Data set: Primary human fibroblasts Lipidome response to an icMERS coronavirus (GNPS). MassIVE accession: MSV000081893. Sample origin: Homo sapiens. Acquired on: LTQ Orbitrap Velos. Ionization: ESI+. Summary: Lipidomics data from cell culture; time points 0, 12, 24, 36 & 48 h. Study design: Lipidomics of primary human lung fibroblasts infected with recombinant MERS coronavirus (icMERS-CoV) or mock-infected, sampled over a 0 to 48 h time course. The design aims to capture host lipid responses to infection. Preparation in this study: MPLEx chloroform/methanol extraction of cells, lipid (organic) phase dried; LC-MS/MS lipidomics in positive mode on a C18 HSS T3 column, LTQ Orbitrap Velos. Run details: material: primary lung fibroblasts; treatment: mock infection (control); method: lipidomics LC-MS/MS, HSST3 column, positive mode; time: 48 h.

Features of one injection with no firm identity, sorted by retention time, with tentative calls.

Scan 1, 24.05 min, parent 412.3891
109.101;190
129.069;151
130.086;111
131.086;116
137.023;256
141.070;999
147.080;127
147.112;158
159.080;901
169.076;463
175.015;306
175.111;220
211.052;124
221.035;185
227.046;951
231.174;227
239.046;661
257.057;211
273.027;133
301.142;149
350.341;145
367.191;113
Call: Low-mass fragments fit 147.112 C6H15N2O2+, 141.070 C11H9+, 131.086 C10H11+, 130.086 C6H12NO2+, 129.069 C10H9+, 109.101 C8H13+. No confident formula. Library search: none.

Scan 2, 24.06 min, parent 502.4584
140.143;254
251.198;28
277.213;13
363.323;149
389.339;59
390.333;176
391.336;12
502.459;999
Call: Candidate ion formulas, none certain: C33H60NO2+ 0.66. The first would be C33H59NO2 as [M+H]+. If C33H60NO2+: peaks explained: 390.333 C25H44NO2+, 389.339 C26H45O2+, 363.323 C24H43O2+, 140.143 C9H18N+. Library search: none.

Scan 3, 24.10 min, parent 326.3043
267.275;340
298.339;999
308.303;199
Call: Best ion formula, uncertain: C20H40NO2+. Some main peaks are unassigned, so the spectrum may be mixed.

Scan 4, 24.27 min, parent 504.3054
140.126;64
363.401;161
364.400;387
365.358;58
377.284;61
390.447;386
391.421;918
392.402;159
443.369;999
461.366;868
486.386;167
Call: The ion is C23H48NNaO7P+. This scan alone may not settle the call. Some main peaks are unassigned, so the spectrum may be mixed.

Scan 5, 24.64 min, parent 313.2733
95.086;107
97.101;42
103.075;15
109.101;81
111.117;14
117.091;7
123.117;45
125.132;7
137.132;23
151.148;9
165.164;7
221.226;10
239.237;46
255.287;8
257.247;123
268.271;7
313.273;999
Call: Likely the lipid MG 16:0 (C19H38O4, [M+H-H2O]+).
Peaks: m/z 313.273 C19H37O3+ precursor; m/z 257.247 C16H33O2+ (C3H4O lost); m/z 239.237 C16H31O+ (C3H6O2 lost); m/z 221.226 C16H29+ (C3H8O3 lost); m/z 165.164 C12H21+; m/z 151.148 C11H19+; m/z 137.132 C10H17+; m/z 125.132 C9H17+; m/z 123.117 C9H15+; m/z 117.091 C6H13O2+; m/z 111.117 C8H15+; m/z 109.101 C8H13+; m/z 103.075 C5H11O2+; m/z 97.101 C7H13+; m/z 95.086 C7H11+

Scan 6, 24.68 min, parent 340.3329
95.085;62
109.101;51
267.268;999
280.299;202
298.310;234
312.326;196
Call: Low-mass fragments fit 109.101 C8H13+, 95.085 C7H11+. Candidate ion formulas, none certain: C20H42N3O+ 0.12. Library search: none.

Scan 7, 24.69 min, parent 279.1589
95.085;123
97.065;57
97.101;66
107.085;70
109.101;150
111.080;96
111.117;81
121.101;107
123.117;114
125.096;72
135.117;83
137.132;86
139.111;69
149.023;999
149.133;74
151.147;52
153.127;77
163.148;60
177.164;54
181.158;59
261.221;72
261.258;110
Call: Ion C16H23O4+, likely [M+H]+ of C16H22O4; structure open.
Possible structures for C16H22O4 [M+H]+ (probability): Dibutyl phthalate, CCCCOC(=O)c1ccccc1C(=O)OCCCC: 20%; Diisobutyl phthalate, CC(C)COC(=O)c1ccccc1C(=O)OCC(C)C: 11%; MEHP, CCCCC(CC)COC(=O)c1ccccc1C(=O)O: 6%; Octyl hydrogen phthalate, CCCCCCCCOC(=O)c1ccccc1C(=O)O: 4%; other: 59%
Peaks: m/z 181.158 C12H21O+ (C4H2O3 lost); m/z 177.164 C13H21+; m/z 163.148 C12H19+; m/z 153.127 C10H17O+; m/z 151.147 C11H19+; m/z 149.133 C11H17+; m/z 149.023 C8H5O3+; m/z 139.111 C9H15O+; m/z 137.132 C10H17+; m/z 135.117 C10H15+; m/z 125.096 C8H13O+; m/z 123.117 C9H15+; m/z 121.101 C9H13+; m/z 111.117 C8H15+; m/z 111.080 C7H11O+; m/z 109.101 C8H13+; m/z 107.085 C8H11+; m/z 97.101 C7H13+; m/z 97.065 C6H9O+; m/z 95.085 C7H11+

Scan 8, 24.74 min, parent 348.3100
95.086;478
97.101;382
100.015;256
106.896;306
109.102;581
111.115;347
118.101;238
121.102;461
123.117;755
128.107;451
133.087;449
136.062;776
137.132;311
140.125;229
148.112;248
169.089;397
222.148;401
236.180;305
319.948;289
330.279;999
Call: Best ion formula, uncertain: C19H42NO4+. Another ion of the same compound would help confirm this.

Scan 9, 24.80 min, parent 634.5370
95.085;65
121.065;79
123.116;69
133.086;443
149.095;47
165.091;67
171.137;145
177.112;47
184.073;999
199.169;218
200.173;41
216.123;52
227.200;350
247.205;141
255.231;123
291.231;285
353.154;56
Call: Low-mass fragments fit 123.116 C9H15+, 121.065 C8H9O+, 95.085 C7H11+. No confident formula. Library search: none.

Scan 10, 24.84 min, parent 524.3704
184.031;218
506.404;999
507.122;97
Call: The ion is C26H55NO7P+. Some main peaks are unassigned, so the spectrum may be mixed.

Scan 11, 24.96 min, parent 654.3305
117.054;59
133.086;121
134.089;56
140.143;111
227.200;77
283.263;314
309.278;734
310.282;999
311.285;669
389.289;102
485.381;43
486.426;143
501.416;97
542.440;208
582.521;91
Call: Low-mass fragments fit 140.143 C9H18N+, 117.054 C5H9O3+. No confident formula. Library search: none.

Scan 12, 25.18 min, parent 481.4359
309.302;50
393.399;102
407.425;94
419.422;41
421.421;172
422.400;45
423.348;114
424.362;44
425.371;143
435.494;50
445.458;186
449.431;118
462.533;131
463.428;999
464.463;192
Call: Precursor loses H2O to 463.428. Candidate ion formulas, none certain: C29H57N2O3+ 0.73; C34H57O+ 0.25. The first would be C29H56N2O3 as [M+H]+. If C29H57N2O3+: assigned ions: 463.428 C29H55N2O2+, 425.371 C25H49N2O3+, 422.400 C27H52NO2+, 407.425 C28H55O+. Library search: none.

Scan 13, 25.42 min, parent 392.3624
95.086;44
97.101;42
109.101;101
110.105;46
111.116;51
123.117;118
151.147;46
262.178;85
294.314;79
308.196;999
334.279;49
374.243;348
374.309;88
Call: Low-mass fragments fit 123.117 C9H15+, 111.116 C8H15+, 109.101 C8H13+. No confident formula. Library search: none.

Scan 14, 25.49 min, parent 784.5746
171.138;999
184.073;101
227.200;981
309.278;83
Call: Likely CCCCCCCCCCCC(=O)OCCOCCOCCOCCOCCOCCOCCOCCOCCOCCOC(=O)CCCCCCC or a close isomer (C40H78O13, [M+NH4]+).
Possible structures for C40H78O13 [M+NH4]+ (probability): CCCCCCCCCCCC(=O)OCCOCCOCCOCCOCCOCCOCCOCCOCCOCCOC(=O)CCCCCCC: 72%; CCCCCCCCCCCC(=O)OCCOCCOCCOCCOCCOCCOCCOCCOCCOCCOC(=O)C(CC)CCCC: 5%; other: 23%
Peaks: m/z 309.278 C20H37O2+; m/z 227.200 C14H27O2+; m/z 184.073 C9H12O4+•; m/z 171.138 C10H19O2+

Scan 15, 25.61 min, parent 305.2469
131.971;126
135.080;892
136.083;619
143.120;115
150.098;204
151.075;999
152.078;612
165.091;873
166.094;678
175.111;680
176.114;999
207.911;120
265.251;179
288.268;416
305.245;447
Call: The ion is C20H33O2+.
